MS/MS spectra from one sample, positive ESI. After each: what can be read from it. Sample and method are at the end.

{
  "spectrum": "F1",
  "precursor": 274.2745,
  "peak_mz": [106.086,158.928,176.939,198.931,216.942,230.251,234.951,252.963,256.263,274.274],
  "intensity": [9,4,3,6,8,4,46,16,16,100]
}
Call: Ion formula C16H36NO2+; adduct and structure open. Elutes at 314 s.

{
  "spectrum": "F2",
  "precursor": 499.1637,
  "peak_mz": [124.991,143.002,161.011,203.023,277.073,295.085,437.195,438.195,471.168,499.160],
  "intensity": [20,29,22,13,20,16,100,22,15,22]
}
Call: Likely metal adduct ion. This scan alone may not settle the call. Estimated probability 0.65. Elutes at 348 s.

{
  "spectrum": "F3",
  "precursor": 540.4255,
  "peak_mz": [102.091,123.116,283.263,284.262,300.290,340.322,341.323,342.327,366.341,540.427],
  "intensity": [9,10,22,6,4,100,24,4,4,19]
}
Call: Ion C31H58NO6+, likely [M+H]+ of C31H57NO6; structure open. Estimated probability 0.81. Elutes at 448 s.
Possible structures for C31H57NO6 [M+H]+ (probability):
CCCCCCCCCCCCCCCC(=O)OCCN1C(C)(C)CC(OC(=O)CCC(=O)O)CC1(C)C (in silico): 23%
not listed: 77%
Assigned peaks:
102.091: C5H12NO+
123.116: C9H15+
283.263: C18H35O2+
284.262: C17H34NO2+
340.322: C21H42NO2+
366.341: C23H44NO2+
540.427: C31H58NO6+ (precursor)

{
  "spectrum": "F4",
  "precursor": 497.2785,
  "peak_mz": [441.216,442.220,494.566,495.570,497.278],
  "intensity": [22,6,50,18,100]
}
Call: Ion formula C28H43NaO4P+; adduct and structure open. This ion alone may not settle the call. Elutes at 470 s.

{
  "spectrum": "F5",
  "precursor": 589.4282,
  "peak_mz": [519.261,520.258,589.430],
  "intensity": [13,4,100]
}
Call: Tentative composition C30H62NaO9+. This ion alone may not settle the call. Elutes at 476 s.

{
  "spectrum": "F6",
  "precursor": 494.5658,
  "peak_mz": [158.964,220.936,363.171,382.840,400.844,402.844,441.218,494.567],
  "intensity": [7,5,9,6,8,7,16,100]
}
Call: Likely inorganic or metal-containing ion. Estimated probability 0.80. Elutes at 497 s.

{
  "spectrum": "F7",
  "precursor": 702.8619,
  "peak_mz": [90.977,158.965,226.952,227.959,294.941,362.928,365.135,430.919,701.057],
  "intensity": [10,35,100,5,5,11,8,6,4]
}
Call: Reads as salt cluster ion (C7H14O21P2Na9+). This scan alone may not settle the call. Estimated probability 0.75. Elutes at 578 s.

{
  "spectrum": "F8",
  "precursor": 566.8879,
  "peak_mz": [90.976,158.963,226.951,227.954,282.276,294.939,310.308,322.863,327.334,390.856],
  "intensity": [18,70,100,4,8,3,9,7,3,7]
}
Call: Likely inorganic or metal-containing ion. Estimated probability 0.80. Elutes at 579 s.

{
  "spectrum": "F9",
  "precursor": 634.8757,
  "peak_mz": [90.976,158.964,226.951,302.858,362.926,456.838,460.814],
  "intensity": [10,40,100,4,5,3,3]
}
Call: Likely inorganic or metal-containing ion. Estimated probability 0.80. Elutes at 579 s.

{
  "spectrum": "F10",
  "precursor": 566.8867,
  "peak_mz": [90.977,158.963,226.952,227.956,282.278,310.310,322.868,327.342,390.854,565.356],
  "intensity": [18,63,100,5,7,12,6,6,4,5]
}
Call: Likely inorganic or metal-containing ion. Estimated probability 0.80. Elutes at 584 s.

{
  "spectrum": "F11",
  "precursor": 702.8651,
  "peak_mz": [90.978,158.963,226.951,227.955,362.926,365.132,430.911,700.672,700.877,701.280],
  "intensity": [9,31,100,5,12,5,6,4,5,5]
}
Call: Reads as salt cluster ion (C7H14O21P2Na9+). This scan alone may not settle the call. Estimated probability 0.79. Elutes at 588 s.

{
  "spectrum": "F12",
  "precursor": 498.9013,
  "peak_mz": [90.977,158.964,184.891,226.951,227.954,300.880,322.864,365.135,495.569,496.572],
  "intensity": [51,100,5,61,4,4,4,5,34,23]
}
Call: Likely inorganic or metal-containing ion. Estimated probability 0.80. Elutes at 594 s.

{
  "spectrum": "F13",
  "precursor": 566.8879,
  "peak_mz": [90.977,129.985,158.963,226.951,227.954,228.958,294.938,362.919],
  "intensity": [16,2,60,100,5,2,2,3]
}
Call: Likely inorganic or metal-containing ion. Estimated probability 0.80. Elutes at 616 s.

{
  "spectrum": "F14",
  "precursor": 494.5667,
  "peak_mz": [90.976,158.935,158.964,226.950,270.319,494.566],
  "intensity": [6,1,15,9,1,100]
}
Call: Likely inorganic or metal-containing ion. This scan alone may not settle the call. Estimated probability 0.71. Elutes at 617 s.

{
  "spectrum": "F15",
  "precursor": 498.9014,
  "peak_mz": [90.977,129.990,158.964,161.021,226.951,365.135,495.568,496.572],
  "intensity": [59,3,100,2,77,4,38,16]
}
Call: Reads as salt cluster ion (C7H3O10F6Na6+). Estimated probability 0.96. Elutes at 625 s.

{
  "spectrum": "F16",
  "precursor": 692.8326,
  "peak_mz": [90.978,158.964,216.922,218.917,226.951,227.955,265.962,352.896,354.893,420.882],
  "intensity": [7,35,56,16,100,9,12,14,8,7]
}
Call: Likely inorganic or metal-containing ion. Estimated probability 0.80. Elutes at 631 s.

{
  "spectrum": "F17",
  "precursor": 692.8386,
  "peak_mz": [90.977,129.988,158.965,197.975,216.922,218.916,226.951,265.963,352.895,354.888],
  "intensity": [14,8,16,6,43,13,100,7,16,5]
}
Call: Likely inorganic or metal-containing ion. Estimated probability 0.80. Elutes at 635 s.

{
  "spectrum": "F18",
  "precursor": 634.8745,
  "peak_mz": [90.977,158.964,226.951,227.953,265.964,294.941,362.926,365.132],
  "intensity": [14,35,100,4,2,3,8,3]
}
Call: Likely inorganic or metal-containing ion. Estimated probability 0.80. Elutes at 643 s.

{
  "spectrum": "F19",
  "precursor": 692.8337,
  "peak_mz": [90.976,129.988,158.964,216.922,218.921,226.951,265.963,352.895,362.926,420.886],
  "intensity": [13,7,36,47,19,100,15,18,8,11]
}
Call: Likely inorganic or metal-containing ion. Estimated probability 0.80. Elutes at 644 s.

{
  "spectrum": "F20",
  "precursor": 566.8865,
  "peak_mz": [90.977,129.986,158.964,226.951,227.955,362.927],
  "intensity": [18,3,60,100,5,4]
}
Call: Likely inorganic or metal-containing ion. Estimated probability 0.80. Elutes at 646 s.

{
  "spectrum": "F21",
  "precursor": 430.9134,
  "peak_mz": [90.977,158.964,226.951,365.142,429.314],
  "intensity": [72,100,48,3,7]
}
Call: Likely inorganic or metal-containing ion. Estimated probability 0.80. Elutes at 648 s.

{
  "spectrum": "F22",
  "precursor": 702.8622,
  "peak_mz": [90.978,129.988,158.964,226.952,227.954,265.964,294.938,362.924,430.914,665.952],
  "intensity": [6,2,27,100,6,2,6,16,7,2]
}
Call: Reads as salt cluster ion (C7H14O21P2Na9+). Estimated probability 0.82. Elutes at 651 s.

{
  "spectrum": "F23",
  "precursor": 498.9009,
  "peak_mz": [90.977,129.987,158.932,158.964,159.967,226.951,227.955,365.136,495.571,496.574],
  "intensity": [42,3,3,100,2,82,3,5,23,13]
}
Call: Reads as salt cluster ion (C7H3O10F6Na6+). Estimated probability 0.96. Elutes at 656 s.

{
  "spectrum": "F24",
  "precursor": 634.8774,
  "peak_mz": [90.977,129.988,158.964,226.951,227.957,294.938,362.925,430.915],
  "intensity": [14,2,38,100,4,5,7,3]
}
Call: Likely inorganic or metal-containing ion. Estimated probability 0.80. Elutes at 675 s.

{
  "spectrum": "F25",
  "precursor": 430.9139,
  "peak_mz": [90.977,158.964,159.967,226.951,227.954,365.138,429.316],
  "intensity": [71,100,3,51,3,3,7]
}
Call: Likely inorganic or metal-containing ion. Estimated probability 0.80. Elutes at 677 s.

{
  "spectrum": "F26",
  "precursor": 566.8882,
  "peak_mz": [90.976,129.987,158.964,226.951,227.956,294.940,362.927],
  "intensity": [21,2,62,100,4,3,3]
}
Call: Likely inorganic or metal-containing ion. Estimated probability 0.80. Elutes at 678 s.

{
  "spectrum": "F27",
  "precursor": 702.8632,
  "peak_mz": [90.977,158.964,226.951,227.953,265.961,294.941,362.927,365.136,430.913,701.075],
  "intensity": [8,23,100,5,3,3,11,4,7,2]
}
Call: Reads as salt cluster ion (C7H14O21P2Na9+). Estimated probability 0.82. Elutes at 683 s.

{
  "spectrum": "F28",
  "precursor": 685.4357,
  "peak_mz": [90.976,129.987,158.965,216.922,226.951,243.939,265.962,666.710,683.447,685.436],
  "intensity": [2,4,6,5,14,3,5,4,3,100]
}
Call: Tentative composition C42H63NaO4P+. This ion alone may not settle the call. Elutes at 684 s.

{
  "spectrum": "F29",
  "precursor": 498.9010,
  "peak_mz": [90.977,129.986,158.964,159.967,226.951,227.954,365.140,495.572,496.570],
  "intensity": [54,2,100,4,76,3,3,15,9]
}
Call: Reads as salt cluster ion (C7H3O10F6Na6+). Estimated probability 0.96. Elutes at 687 s.

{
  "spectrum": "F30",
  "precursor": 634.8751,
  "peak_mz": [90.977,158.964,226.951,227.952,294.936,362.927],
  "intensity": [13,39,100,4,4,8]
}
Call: Likely inorganic or metal-containing ion. Estimated probability 0.80. Elutes at 705 s.

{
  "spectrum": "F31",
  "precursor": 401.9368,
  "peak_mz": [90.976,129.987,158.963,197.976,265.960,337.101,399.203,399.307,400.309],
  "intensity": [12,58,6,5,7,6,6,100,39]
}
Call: Likely inorganic or metal-containing ion. This scan alone may not settle the call. Estimated probability 0.71. Elutes at 706 s.

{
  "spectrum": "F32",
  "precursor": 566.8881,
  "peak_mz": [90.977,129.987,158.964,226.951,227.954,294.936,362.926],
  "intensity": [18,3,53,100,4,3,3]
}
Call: Likely inorganic or metal-containing ion. Estimated probability 0.80. Elutes at 710 s.

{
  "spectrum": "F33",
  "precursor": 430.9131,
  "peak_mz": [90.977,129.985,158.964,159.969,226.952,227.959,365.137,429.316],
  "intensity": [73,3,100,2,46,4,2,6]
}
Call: Likely inorganic or metal-containing ion. Estimated probability 0.80. Elutes at 712 s.

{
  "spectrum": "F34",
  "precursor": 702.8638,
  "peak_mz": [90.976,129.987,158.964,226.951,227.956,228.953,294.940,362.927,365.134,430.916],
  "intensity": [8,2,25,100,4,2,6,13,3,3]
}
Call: Reads as salt cluster ion (C7H14O21P2Na9+). Estimated probability 0.82. Elutes at 716 s.

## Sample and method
MS platform: impact
Sample: method: C18 reverse phase, positive ESI, Bruker Maxis Impact; run type: blank
Data set: SEED Grants - - Fecal
Repository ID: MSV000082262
